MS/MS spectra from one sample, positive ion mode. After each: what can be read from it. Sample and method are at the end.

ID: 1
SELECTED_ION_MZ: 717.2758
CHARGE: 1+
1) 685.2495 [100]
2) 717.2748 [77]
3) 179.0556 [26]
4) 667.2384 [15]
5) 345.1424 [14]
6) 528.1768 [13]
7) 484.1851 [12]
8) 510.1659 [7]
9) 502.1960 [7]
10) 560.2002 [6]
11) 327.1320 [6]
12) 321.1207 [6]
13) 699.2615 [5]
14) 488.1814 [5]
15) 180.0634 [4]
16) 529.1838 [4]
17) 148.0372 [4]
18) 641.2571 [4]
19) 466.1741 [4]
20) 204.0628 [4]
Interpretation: Ion C35H42N4NaO11+, likely [M+Na]+ of C35H42N4O11; structure open. Likely class: Tetrapyrroles and derivatives. This ion alone may not settle the call. tR 524 s.
Peak assignments: 717.2748 C35H42N4NaO11+ (precursor); 699.2615 C35H40N4NaO10+ (H2O lost); 685.2495 C34H38N4NaO10+ (CH4O lost); 560.2002 C28H31N3NaO8+; 180.0634 C7H11NNaO3+; 179.0556 C6H11O6+; 148.0372 C6H7NNaO2+

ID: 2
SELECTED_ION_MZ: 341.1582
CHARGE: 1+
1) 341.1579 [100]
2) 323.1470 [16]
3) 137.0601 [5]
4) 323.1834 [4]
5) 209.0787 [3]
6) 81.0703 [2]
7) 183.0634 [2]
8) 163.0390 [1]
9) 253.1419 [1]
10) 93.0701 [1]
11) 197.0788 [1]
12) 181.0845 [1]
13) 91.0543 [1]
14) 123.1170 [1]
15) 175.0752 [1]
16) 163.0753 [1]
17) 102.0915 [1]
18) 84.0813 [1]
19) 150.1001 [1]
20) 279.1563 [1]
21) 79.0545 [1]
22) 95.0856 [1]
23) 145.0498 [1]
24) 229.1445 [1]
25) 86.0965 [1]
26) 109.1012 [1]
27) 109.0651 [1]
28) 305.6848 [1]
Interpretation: Best ion formula, uncertain: C15H26NaO7+. This scan alone may not settle the call. tR 528 s.
Peak assignments: 341.1579 C15H26NaO7+ (precursor); 323.1470 C15H24NaO6+ (H2O lost); 253.1419 C12H22NaO4+ (C3H4O3 lost); 209.0787 C9H14NaO4+; 197.0788 C8H14NaO4+; 183.0634 C7H12NaO4+; 181.0845 C8H14NaO3+; 175.0752 C11H11O2+; 163.0753 C10H11O2+; 163.0390 C9H7O3+; 137.0601 C8H9O2+; 123.1170 C9H15+; 93.0701 C7H9+; 91.0543 C7H7+; 81.0703 C6H9+

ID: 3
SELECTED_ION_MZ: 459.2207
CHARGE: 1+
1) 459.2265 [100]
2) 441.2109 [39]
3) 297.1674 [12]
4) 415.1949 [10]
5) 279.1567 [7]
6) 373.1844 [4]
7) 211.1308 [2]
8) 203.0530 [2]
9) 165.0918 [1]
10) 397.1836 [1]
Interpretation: Precursor loses H2O to 441.2109, C6H10O5 to 297.1674, C6H12O6 to 279.1567. Formula candidates: C20H36NaO10+ (97% of fragment height). Top candidate: [M+Na]+ of C20H36O10. Assuming C20H36NaO10+: fragment formulas: 441.2109 C20H34NaO9+, 297.1674 C14H26NaO5+, 279.1567 C14H24NaO4+, 211.1308 C10H20NaO3+, 203.0530 C6H12NaO6+. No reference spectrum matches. tR 529 s.

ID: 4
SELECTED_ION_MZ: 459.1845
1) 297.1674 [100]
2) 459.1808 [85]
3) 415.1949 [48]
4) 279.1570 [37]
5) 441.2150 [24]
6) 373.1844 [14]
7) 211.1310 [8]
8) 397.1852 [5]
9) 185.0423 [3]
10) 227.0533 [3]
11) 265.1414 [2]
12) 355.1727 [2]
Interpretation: Precursor loses CO2 to 415.1949, C3H2O3 to 373.1844. Formula candidates: C19H32NaO11+ (89% of fragment height). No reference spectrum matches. tR 530 s.

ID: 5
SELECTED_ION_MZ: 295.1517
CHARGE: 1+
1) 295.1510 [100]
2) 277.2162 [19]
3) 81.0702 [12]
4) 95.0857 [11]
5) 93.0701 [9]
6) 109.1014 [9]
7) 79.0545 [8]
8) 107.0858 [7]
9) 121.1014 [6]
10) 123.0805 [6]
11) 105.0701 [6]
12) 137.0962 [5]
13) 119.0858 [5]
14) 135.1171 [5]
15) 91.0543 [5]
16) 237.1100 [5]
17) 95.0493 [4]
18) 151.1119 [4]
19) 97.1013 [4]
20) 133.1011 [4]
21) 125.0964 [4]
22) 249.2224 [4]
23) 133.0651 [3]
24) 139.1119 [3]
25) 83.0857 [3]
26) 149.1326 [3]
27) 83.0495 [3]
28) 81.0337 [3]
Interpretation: Fragments with one fitting formula: 149.1326 C11H17+, 139.1119 C9H15O+, 135.1171 C10H15+, 133.1011 C10H13+, 125.0964 C8H13O+, 121.1014 C9H13+, 119.0858 C9H11+, 109.1014 C8H13+, 107.0858 C8H11+, 105.0701 C8H9+, 97.1013 C7H13+, 95.0857 C7H11+, 95.0493 C6H7O+, 93.0701 C7H9+, 91.0543 C7H7+, 83.0857 C6H11+, 83.0495 C5H7O+, 81.0702 C6H9+, 81.0337 C5H5O+, 79.0545 C6H7+. Often a marker: 91.0543 (benzyl or tropylium); isomers are possible. No formula scored well. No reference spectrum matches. tR 534 s.

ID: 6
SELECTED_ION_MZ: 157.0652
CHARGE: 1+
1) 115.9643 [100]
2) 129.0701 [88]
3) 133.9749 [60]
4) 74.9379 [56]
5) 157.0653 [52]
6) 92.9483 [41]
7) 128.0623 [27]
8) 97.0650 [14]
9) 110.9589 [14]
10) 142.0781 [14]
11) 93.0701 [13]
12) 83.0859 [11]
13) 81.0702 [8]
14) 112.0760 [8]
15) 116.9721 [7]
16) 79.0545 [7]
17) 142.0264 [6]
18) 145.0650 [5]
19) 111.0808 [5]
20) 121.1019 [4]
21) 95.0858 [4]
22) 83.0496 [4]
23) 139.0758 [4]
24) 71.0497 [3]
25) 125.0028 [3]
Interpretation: The ion is C11H9O+. Much of the strong signal is not assigned to this ion. tR 535 s.

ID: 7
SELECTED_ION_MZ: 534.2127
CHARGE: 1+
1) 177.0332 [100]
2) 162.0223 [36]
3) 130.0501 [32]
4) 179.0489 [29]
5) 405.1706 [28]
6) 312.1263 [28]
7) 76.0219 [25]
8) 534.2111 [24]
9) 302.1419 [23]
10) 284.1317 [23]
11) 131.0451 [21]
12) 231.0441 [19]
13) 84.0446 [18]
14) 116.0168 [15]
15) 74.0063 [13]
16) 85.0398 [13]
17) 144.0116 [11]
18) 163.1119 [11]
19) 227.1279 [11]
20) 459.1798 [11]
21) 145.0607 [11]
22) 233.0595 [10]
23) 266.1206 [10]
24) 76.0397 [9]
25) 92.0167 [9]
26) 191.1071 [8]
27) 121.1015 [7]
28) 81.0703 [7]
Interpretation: Precursor loses C2H5NO2 to 459.1798, C5H7NO3 to 405.1706. Fragments with one fitting formula: 145.0607 C5H9N2O3+, 130.0501 C5H8NO3+, 121.1015 C9H13+, 85.0398 C3H5N2O+, 84.0446 C4H6NO+, 81.0703 C6H9+, 76.0397 C2H6NO2+. Often a marker: 84.0446 (glutamate or glutamine fragment); isomers are possible. Formula candidates: C22H36N3O10S+ (100% of fragment height). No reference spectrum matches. tR 535 s.

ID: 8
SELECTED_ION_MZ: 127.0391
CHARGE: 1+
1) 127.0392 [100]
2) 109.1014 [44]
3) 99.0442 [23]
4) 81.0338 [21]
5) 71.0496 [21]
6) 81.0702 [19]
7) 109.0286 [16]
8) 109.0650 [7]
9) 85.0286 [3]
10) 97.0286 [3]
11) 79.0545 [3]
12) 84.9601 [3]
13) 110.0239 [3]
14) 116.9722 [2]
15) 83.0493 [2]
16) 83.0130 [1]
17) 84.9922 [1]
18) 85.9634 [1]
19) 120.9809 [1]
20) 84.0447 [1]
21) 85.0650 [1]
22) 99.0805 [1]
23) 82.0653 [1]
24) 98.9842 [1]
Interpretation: Best ion formula, uncertain: C6H7O3+. May be an in-source fragment. tR 536 s.
Peak assignments: 127.0392 C6H7O3+ (precursor); 109.0286 C6H5O2+ (H2O lost); 99.0442 C5H7O2+ (CO lost); 97.0286 C5H5O2+ (CH2O lost); 85.0286 C4H5O2+ (C2H2O lost); 83.0493 C5H7O+ (CO2 lost); 81.0338 C5H5O+ (CH2O2 lost); 71.0496 C4H7O+ (C2O2 lost)

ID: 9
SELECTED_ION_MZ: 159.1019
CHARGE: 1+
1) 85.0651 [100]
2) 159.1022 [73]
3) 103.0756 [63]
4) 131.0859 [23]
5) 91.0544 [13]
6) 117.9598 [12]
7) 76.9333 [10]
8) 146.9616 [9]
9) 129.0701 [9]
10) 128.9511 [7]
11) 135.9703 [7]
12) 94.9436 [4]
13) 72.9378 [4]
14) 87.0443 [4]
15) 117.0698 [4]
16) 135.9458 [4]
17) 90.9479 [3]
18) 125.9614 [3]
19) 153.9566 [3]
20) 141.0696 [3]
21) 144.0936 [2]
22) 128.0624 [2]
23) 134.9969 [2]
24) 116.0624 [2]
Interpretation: Ion C8H15O3+, likely [M+H]+ of C8H14O3; structure open. tR 538 s.
Peak assignments: 159.1022 C8H15O3+ (precursor); 103.0756 C5H11O2+ (C3H4O lost); 91.0544 C7H7+ (CH8O3 lost); 85.0651 C5H9O+ (C3H6O2 lost)
Possible structures for C8H14O3 [M+H]+ (probability): 41% oxolan-2-ylmethyl propanoate, CCC(=O)OCC1CCCO1; 4% 3-oxopropyl 3-methylbutanoate, CC(C)CC(=O)OCCC=O; 55% none of these

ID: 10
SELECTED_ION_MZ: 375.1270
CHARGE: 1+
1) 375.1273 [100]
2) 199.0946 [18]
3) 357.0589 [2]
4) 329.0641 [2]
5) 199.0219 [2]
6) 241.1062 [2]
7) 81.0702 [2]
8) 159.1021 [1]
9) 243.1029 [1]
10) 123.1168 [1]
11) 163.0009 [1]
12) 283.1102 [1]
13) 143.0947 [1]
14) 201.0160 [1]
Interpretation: Ion C14H24NaO10+, likely [M+Na]+ of C14H24O10; structure open. tR 539 s.
Peak assignments: 375.1273 C14H24NaO10+ (precursor); 241.1062 C10H18NaO5+; 199.0946 C8H16NaO4+; 199.0219 C6H8NaO6+; 81.0702 C6H9+

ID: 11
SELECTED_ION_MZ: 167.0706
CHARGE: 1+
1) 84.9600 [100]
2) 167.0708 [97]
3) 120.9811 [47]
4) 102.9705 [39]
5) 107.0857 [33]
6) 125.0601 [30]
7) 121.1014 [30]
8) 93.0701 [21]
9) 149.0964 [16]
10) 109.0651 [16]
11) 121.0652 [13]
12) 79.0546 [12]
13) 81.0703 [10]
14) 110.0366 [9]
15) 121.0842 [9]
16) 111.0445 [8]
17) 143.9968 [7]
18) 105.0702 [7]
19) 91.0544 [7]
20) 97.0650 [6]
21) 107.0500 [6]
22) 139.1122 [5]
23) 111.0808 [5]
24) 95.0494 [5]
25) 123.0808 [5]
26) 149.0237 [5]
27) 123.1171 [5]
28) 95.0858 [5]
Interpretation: Ion C9H11O3+, likely [M+H]+ of C9H10O3; structure open. tR 540 s.

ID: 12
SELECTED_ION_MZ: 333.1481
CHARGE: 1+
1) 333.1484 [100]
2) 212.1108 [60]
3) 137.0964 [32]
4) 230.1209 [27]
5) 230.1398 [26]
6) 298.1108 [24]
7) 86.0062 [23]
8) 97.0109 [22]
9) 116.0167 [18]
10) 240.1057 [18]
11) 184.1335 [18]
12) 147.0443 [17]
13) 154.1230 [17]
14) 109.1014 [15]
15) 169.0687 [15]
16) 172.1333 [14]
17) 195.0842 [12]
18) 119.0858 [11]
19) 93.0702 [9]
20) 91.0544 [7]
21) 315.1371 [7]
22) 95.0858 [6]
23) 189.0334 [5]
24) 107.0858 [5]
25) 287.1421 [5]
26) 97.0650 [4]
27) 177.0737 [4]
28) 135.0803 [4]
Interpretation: Ion C14H25N2O5S+, likely [M+H]+ of C14H24N2O5S; structure open. Likely class: Carboxylic acids and derivatives. tR 541 s.
Peak assignments: 333.1484 C14H25N2O5S+ (precursor); 315.1371 C14H23N2O4S+ (H2O lost); 298.1108 C14H20NO4S+ (H2O + NH3 lost); 287.1421 C13H23N2O3S+ (CH2O2 lost); 240.1057 C12H18NO2S+ (C2H7NO3 lost); 230.1398 C11H20NO4+; 230.1209 C11H20NO2S+; 212.1108 C11H18NOS+; 195.0842 C11H15OS+; 189.0334 C6H9N2O3S+; 184.1335 C10H18NO2+; 177.0737 C11H13S+; 172.1333 C9H18NO2+; 169.0687 C9H13OS+; 154.1230 C9H16NO+; 147.0443 C9H7O2+; 137.0964 C9H13O+; 135.0803 C9H11O+; 119.0858 C9H11+; 116.0167 C4H6NOS+; 109.1014 C8H13+; 107.0858 C8H11+; 97.0650 C6H9O+; 97.0109 C5H5S+; 95.0858 C7H11+; 93.0702 C7H9+; 91.0544 C7H7+; 86.0062 C3H4NS+
Possible structures for C14H24N2O5S [M+H]+ (probability): 17% O=C(O)CCCCCCCC1NC(C(=O)NCC(=O)O)CS1 (in silico); 83% none of these

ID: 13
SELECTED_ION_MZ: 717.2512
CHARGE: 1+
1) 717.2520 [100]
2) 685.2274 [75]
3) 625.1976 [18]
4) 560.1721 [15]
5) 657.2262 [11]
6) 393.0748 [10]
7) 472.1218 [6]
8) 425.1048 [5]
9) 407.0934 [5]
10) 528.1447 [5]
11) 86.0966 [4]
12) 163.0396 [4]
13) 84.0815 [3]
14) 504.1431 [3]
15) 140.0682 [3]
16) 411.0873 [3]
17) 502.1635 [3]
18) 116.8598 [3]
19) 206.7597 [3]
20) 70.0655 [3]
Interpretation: Precursor loses CH4O to 685.2274. Fragments with one fitting formula: 86.0966 C5H12N+. No formula scored well. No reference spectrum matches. tR 542 s.

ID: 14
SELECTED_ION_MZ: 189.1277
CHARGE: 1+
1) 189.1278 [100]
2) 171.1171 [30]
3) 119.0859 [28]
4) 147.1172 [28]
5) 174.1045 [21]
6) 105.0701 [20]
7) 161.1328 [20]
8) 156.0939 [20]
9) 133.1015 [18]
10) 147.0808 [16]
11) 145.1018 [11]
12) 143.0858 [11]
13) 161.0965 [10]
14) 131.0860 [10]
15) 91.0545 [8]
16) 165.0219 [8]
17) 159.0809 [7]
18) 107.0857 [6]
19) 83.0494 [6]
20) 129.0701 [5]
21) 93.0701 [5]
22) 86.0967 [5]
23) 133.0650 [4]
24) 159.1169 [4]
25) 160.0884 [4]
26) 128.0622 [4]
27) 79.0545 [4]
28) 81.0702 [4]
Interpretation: Precursor loses H2O to 171.1171, CO to 161.1328, C2H2O to 147.1172, C3H6 to 147.0808. Fragments with one fitting formula: 171.1171 C13H15+, 161.1328 C12H17+, 159.1169 C12H15+, 147.1172 C11H15+, 145.1018 C11H13+, 143.0858 C11H11+, 133.1015 C10H13+, 131.0860 C10H11+, 129.0701 C10H9+, 119.0859 C9H11+, 107.0857 C8H11+, 105.0701 C8H9+, 93.0701 C7H9+, 91.0545 C7H7+, 83.0494 C5H7O+, 81.0702 C6H9+, 79.0545 C6H7+. Often a marker: 91.0545 (benzyl or tropylium); isomers are possible. No formula scored well. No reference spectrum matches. tR 547 s.

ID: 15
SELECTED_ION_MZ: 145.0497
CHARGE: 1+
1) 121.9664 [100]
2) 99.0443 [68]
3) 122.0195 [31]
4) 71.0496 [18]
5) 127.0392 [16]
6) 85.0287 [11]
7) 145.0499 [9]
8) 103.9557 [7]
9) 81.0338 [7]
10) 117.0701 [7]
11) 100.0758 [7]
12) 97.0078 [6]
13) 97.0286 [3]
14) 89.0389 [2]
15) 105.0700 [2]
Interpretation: The ion is C6H9O4+. Much of the strong signal is not assigned to this ion. tR 548 s.

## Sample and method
Species named by the depositors: Solanum lycopersicum
Acquired on: Q Exactive
Study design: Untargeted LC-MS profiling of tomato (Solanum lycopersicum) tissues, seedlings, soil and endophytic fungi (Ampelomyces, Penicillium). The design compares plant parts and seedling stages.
Extract: methanol-water (1:1)
Method: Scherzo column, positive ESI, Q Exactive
Study: Tomato Endophyte Positive Mode
Tags: Tomato, Endophyte
